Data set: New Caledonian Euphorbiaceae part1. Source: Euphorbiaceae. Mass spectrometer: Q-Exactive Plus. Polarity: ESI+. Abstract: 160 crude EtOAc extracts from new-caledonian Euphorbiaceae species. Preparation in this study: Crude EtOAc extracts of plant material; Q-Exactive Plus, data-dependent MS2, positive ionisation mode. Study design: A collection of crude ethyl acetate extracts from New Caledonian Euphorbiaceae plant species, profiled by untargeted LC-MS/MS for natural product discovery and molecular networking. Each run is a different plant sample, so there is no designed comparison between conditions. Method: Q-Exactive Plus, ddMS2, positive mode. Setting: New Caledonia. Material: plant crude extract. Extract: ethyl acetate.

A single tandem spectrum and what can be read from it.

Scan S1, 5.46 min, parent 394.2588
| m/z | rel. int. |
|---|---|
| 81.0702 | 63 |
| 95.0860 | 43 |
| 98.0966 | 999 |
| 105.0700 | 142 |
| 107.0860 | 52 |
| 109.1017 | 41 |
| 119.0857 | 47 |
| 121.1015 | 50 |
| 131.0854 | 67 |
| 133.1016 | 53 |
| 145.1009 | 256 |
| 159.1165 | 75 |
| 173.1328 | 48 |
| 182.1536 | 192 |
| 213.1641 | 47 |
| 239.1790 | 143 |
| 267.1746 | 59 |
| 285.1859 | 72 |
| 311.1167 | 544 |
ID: By mass alone: 159.1165 C12H15+, 145.1009 C11H13+, 133.1016 C10H13+, 131.0854 C10H11+, 107.0860 C8H11+, 105.0700 C8H9+, 98.0966 C6H12N+, 81.0702 C6H9+. No formula scored well. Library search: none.
